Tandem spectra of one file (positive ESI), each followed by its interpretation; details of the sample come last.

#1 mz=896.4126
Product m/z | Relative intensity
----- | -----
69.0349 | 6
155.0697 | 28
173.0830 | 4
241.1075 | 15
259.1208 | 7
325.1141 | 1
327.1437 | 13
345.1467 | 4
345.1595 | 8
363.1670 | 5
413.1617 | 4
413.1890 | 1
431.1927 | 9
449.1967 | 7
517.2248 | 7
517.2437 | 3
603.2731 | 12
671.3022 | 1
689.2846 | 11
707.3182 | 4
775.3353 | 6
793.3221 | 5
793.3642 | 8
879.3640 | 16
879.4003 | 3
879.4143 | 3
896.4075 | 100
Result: Tentative composition C40H66NO21+. This scan alone may not settle the call. Observed at 5.7 min.

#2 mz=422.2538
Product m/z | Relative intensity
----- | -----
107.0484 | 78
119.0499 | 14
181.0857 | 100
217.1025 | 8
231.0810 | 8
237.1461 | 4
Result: Likely formula C23H32O6 ([M+NH4]+, ion C23H36NO6+). Observed at 5.7 min.

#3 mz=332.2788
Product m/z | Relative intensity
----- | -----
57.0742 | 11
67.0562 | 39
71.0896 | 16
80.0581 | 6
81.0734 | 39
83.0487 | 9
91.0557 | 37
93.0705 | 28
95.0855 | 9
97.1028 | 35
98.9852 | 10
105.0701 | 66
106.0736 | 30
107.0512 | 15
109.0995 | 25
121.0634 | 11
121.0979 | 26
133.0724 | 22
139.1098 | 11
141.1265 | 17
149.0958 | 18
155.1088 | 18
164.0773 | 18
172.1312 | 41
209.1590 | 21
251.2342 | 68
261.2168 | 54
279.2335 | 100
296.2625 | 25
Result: Tentative composition C18H38NO4+. Observed at 5.7 min.

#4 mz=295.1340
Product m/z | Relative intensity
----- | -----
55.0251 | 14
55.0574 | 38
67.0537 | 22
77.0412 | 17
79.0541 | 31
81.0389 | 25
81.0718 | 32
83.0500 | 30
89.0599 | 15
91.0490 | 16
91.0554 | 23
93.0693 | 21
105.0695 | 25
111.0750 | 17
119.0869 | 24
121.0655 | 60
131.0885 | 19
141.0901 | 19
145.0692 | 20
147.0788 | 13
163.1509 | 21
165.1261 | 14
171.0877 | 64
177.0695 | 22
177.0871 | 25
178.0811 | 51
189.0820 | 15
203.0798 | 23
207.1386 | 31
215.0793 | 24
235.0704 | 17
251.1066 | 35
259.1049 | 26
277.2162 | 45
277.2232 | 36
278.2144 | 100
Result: Tentative composition C19H19O3+. This scan alone may not settle the call. Some main peaks are unassigned, so the spectrum may be mixed. Observed at 5.7 min.

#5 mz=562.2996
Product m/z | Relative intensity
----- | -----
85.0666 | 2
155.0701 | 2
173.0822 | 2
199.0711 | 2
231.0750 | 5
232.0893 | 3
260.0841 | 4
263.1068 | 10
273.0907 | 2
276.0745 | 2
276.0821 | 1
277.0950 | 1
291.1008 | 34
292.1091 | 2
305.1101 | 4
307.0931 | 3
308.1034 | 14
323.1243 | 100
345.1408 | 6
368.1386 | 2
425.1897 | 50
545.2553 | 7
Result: Tentative composition C30H44NO9+. Observed at 5.7 min.

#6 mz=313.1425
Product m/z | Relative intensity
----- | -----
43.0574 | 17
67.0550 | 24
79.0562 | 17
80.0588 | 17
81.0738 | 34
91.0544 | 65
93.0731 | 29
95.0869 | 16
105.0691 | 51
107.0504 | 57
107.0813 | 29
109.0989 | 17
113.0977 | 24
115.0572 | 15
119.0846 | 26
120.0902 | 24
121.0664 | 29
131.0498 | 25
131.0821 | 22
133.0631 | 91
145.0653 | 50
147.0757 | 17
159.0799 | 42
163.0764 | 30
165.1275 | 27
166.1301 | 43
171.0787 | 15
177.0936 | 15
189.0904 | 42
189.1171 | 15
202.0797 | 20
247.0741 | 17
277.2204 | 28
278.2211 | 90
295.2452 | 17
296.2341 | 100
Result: Tentative composition C19H21O4+. Some main peaks are unassigned, so the spectrum may be mixed. Observed at 5.7 min.

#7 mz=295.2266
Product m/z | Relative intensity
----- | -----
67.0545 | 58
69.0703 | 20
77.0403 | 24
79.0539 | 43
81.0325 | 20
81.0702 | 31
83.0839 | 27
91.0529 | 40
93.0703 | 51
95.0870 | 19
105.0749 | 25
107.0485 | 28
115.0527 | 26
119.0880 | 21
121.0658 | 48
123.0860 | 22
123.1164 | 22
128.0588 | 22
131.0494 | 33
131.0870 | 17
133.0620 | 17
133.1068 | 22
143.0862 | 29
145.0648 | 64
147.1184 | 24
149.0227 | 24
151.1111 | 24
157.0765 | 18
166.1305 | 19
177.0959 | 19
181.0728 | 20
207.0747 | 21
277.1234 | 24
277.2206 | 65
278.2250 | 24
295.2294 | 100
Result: The ion is C18H31O3+. Observed at 5.7 min.

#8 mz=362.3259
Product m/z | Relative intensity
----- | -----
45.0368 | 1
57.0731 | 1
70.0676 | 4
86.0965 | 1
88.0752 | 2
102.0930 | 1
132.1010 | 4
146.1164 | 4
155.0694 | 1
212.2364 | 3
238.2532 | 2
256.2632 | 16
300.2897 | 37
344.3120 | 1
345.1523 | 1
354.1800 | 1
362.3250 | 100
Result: [M+H]+ of C20H43NO4; a weak lead is CCCCCCCCCCCCN(CCOCCO)CCOCCO or something close to it. Class: Organonitrogen compounds. Observed at 5.7 min.
Structure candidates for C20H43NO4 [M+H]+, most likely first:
- CCCCCCCCCCCCN(CCOCCO)CCOCCO 0.55
- other 0.45

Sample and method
Source given for the study: unidentified soil organisms
Acquired on: TripleTOF 5600
Study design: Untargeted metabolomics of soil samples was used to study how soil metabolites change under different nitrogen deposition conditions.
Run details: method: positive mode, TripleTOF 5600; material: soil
Dataset: Nitrogen deposition soil samples
Repository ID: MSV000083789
